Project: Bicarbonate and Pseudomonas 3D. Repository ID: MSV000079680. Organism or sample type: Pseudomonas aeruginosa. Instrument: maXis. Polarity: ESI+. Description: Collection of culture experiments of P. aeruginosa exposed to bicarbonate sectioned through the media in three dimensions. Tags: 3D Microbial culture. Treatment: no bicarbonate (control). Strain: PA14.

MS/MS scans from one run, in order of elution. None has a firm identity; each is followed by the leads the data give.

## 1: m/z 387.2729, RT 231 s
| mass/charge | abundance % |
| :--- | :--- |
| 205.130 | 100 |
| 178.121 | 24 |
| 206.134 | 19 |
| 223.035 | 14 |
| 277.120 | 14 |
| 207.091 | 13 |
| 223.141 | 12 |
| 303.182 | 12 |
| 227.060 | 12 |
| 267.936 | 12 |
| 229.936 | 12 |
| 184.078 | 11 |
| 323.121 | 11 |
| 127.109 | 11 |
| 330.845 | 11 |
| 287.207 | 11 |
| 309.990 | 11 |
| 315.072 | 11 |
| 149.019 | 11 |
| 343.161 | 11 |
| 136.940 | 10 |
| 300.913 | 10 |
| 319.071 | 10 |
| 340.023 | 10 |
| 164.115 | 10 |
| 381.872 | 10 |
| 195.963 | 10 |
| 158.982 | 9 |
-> Ion formula probably C20H36N4NaO2+. This scan alone may not settle the call. Some main peaks are unassigned, so the spectrum may be mixed.

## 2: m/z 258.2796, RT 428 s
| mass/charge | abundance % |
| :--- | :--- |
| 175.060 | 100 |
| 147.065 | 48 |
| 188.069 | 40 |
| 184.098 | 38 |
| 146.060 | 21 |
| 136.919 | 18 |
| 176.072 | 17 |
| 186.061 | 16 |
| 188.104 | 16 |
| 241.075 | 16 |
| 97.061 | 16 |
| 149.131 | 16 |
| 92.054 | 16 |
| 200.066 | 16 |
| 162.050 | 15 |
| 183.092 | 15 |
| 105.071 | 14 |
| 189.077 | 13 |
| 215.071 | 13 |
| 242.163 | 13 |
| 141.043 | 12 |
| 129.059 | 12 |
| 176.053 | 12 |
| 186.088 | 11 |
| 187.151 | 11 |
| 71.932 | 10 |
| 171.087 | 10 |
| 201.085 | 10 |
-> No confident formula. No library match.

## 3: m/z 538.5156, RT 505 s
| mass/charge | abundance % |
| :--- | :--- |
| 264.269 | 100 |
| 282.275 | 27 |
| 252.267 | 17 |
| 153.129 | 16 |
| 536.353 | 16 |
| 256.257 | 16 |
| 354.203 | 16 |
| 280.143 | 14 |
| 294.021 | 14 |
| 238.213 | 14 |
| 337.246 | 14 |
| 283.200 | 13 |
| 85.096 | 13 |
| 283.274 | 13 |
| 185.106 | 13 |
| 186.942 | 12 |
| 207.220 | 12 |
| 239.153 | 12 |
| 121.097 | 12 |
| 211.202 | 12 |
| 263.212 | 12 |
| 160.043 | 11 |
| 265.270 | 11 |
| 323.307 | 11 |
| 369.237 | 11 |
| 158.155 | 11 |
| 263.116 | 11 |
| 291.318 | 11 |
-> Composition C34H68NO3+; not identified further. This scan alone may not settle the call. Some main peaks are unassigned, so the spectrum may be mixed.

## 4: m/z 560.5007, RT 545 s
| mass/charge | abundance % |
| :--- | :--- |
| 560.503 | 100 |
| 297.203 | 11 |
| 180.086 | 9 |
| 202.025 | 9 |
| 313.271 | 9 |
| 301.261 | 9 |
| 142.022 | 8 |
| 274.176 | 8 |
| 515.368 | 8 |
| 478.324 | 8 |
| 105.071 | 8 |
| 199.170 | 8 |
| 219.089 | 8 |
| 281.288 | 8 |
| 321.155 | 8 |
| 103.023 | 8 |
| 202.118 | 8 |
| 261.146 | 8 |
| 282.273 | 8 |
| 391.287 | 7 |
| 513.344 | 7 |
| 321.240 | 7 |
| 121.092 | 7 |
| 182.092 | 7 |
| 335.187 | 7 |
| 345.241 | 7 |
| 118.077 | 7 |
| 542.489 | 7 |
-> Composition C34H67NNaO3+; not identified further. Another ion of the same compound would help confirm this.

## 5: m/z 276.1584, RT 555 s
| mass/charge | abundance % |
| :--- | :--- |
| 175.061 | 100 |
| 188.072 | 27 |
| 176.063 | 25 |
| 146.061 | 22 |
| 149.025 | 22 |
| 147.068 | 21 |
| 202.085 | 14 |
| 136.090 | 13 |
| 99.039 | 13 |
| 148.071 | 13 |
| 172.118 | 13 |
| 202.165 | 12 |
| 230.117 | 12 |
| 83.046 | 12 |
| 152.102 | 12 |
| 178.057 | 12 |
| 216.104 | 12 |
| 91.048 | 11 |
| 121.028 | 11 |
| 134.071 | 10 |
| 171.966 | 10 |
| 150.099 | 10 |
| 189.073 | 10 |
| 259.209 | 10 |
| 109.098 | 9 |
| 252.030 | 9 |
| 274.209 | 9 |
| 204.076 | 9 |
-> Composition C16H22NO3+; not identified further. This scan alone may not settle the call. Some main peaks are unassigned, so the spectrum may be mixed.

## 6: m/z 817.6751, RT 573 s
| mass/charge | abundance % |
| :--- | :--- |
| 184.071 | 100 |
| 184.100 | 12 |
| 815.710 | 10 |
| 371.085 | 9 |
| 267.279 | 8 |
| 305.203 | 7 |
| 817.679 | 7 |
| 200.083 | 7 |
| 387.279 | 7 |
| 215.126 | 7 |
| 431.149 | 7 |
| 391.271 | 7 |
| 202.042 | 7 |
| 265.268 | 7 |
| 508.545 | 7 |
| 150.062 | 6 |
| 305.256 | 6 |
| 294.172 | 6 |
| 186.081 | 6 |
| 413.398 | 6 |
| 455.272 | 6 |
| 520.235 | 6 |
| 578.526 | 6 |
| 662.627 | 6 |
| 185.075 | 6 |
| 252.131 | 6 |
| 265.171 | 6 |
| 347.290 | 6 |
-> Ion formula probably C46H94N2O7P+. Another ion of the same compound would help confirm this.

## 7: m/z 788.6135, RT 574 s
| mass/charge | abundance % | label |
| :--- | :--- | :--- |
| 184.072 | 100 | C5H15NO4P+ |
| 489.320 | 14 |  |
| 124.998 | 13 |  |
| 788.618 | 10 | C44H87NO8P+ (precursor) |
| 185.071 | 10 |  |
| 509.097 | 8 |  |
| 353.302 | 6 | C22H41O3+ |
| 616.600 | 6 | C41H78NO2+ |
| 86.095 | 6 |  |
| 560.497 | 5 |  |
| 323.300 | 5 |  |
| 487.480 | 5 |  |
| 354.117 | 5 |  |
| 551.294 | 5 |  |
| 769.665 | 5 |  |
| 348.265 | 5 | C18H39NO3P+ |
| 455.175 | 5 |  |
| 419.317 | 5 | C26H43O4+ |
| 558.359 | 5 |  |
| 310.067 | 5 | C10H17NO8P+ |
| 347.290 | 5 |  |
| 407.290 | 5 | C21H44O5P+ |
| 447.304 | 5 |  |
| 591.510 | 5 |  |
| 296.149 | 5 | C15H22NO5+ |
| 392.295 | 5 |  |
| 410.304 | 5 |  |
| 508.564 | 5 |  |
-> Likely formula C44H86NO8P ([M+H]+, ion C44H87NO8P+). Likely class: Glycerophospholipids.

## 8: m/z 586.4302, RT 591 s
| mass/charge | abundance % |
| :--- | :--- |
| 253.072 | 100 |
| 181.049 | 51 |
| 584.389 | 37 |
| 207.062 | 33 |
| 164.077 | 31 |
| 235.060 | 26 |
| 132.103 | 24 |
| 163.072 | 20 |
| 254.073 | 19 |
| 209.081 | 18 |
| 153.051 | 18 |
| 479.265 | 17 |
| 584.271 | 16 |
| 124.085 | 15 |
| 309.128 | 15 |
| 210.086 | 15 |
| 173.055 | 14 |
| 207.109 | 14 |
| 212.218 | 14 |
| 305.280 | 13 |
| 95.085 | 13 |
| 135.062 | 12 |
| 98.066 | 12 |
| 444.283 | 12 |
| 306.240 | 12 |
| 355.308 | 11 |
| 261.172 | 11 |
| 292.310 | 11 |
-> Low-mass fragments fit 132.103 C6H14NO2+, 95.085 C7H11+. No confident formula. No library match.

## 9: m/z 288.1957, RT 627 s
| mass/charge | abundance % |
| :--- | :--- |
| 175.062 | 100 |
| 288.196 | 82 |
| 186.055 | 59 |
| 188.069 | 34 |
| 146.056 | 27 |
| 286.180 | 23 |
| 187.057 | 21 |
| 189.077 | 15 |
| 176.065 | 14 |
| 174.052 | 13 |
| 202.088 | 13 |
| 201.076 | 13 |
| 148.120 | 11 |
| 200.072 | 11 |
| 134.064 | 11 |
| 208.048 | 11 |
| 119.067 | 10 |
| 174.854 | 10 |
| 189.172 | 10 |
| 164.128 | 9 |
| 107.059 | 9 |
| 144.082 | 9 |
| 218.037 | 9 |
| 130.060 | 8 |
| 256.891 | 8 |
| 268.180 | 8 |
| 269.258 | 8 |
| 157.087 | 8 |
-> Composition C18H26NO2+; not identified further.

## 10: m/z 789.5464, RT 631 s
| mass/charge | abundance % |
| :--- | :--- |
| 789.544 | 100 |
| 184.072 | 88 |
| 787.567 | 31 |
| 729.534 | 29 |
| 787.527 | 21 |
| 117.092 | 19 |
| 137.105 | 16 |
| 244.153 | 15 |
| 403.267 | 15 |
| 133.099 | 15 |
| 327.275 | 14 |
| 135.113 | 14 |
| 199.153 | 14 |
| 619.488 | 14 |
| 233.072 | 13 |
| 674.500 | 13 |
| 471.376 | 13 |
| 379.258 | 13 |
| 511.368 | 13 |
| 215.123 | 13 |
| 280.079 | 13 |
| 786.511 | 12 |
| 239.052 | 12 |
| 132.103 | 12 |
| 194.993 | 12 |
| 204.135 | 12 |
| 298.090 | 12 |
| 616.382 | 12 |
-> Low-mass fragments fit 132.103 C6H14NO2+. No confident formula. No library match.

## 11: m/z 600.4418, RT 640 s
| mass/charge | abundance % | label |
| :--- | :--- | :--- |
| 225.076 | 100 | C11H13O5+ |
| 179.070 | 26 | C10H11O3+ |
| 207.063 | 25 | C11H11O4+ |
| 281.134 | 19 |  |
| 133.064 | 17 | C9H9O+ |
| 490.309 | 17 |  |
| 226.076 | 15 |  |
| 264.120 | 14 |  |
| 488.302 | 12 |  |
| 161.057 | 11 |  |
| 208.068 | 9 |  |
| 237.128 | 9 | C17H17O+ |
| 227.083 | 9 |  |
| 265.126 | 8 | C11H21O7+ |
| 491.309 | 8 |  |
| 180.074 | 7 |  |
| 545.376 | 7 |  |
| 377.180 | 7 |  |
| 300.146 | 6 | C14H22NO6+ |
| 124.083 | 6 |  |
| 493.272 | 5 |  |
| 223.089 | 5 |  |
| 411.273 | 5 | C23H39O6+ |
| 523.404 | 5 |  |
| 178.107 | 5 | C7H16NO4+ |
| 331.134 | 5 |  |
| 381.157 | 5 |  |
| 553.465 | 5 |  |
-> Ion formula probably C33H62NO8+. This scan alone may not settle the call.

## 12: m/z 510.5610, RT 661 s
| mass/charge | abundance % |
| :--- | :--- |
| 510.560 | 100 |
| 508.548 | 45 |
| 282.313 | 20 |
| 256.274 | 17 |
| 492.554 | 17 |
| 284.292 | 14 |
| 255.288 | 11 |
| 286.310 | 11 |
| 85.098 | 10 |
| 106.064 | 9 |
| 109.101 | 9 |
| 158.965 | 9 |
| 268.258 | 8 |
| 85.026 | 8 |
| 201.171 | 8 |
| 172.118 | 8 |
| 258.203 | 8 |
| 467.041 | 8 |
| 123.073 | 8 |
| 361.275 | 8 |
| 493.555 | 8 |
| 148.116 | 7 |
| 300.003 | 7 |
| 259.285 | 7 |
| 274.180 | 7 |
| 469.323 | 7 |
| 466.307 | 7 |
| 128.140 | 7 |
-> Ion formula probably C34H72NO+.

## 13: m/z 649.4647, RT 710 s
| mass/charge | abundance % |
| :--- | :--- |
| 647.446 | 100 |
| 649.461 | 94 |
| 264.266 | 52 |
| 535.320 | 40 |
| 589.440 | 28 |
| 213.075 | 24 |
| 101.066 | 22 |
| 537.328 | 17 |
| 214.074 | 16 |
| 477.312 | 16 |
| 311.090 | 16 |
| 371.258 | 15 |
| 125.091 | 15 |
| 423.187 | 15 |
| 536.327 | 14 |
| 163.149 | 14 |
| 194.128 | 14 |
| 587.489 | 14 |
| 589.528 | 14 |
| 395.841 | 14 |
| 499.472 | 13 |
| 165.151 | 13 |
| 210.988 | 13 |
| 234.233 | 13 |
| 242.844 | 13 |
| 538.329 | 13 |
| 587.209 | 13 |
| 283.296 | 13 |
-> Neutral losses: C2H4O2 to 589.440. Low-mass fragments fit 163.149 C12H19+. No confident formula. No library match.

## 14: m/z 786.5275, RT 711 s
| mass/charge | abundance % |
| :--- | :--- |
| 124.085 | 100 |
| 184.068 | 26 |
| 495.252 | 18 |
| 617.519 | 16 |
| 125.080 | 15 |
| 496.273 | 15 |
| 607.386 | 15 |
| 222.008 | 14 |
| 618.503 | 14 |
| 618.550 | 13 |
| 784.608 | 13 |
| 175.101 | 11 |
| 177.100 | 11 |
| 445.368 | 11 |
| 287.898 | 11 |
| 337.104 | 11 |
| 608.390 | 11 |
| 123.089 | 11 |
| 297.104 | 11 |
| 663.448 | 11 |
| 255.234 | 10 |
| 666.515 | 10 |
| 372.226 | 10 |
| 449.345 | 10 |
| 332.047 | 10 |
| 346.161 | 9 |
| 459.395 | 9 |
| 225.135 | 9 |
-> Ion formula probably C42H77NO10P+. This scan alone may not settle the call. Some main peaks are unassigned, so the spectrum may be mixed.

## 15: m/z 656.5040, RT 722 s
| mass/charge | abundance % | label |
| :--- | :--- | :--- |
| 225.074 | 100 | C11H13O5+ |
| 226.081 | 27 |  |
| 179.067 | 20 |  |
| 197.078 | 20 |  |
| 207.067 | 12 | C14H9NO+• |
| 517.437 | 12 |  |
| 275.165 | 10 | C17H23O3+ |
| 243.089 | 9 |  |
| 177.111 | 9 |  |
| 355.371 | 9 |  |
| 237.141 | 9 |  |
| 653.477 | 9 |  |
| 345.233 | 8 |  |
| 429.282 | 8 | C23H41O7+ |
| 244.933 | 8 |  |
| 223.109 | 8 |  |
| 338.197 | 8 | C18H28NO5+ |
| 477.169 | 8 |  |
| 313.264 | 8 |  |
| 207.062 | 7 |  |
| 264.265 | 7 |  |
| 351.302 | 7 | C26H39+ |
| 177.874 | 7 |  |
| 222.948 | 7 |  |
| 322.150 | 7 | C13H24NO8+ |
| 174.011 | 7 |  |
| 467.338 | 7 | C27H47O6+ |
| 654.522 | 7 |  |
-> Ion formula probably C37H70NO8+. This scan alone may not settle the call.

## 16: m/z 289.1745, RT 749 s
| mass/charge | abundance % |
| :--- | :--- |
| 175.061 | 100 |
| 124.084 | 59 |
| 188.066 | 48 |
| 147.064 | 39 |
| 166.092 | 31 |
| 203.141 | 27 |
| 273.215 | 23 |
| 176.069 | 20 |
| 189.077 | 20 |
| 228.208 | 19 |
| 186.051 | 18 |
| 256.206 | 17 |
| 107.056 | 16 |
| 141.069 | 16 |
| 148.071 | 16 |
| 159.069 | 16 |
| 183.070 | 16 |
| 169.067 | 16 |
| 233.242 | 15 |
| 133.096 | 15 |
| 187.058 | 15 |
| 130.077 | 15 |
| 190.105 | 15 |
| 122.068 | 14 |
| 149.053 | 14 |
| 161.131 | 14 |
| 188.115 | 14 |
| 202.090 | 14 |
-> Low-mass fragments fit 133.096 C5H13N2O2+. No confident formula. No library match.

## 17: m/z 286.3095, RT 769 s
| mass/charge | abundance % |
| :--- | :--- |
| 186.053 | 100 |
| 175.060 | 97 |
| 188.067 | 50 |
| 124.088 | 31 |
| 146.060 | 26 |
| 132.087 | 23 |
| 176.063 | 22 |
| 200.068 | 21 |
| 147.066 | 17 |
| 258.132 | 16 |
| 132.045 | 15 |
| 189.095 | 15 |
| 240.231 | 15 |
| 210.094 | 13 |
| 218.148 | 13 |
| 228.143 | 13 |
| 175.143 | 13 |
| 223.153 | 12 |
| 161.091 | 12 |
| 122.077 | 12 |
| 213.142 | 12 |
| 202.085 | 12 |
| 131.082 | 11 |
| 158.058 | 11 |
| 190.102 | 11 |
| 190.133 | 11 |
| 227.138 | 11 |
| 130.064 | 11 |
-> No confident formula. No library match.

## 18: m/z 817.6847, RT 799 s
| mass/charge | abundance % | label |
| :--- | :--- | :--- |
| 184.072 | 100 | C9H12O4+• |
| 185.080 | 26 | C9H13O4+ |
| 503.252 | 13 |  |
| 566.633 | 12 |  |
| 633.575 | 11 |  |
| 184.107 | 10 |  |
| 335.126 | 10 |  |
| 817.686 | 10 |  |
| 183.135 | 9 |  |
| 177.103 | 9 |  |
| 368.822 | 9 |  |
| 655.733 | 9 |  |
| 559.897 | 8 |  |
| 815.680 | 8 |  |
| 352.044 | 8 |  |
| 237.935 | 8 |  |
| 350.070 | 8 |  |
| 239.994 | 8 |  |
| 394.751 | 8 |  |
| 632.642 | 7 |  |
| 743.797 | 7 |  |
| 719.452 | 7 |  |
| 320.789 | 7 |  |
| 322.868 | 7 |  |
| 474.715 | 7 |  |
| 676.639 | 7 | C40H87NO4P+ |
| 724.794 | 7 |  |
| 263.235 | 7 | C18H31O+ |
-> A weak lead: PC O-38:2, C46H90NO7P, [M+NH4]+. This scan alone may not settle the call.
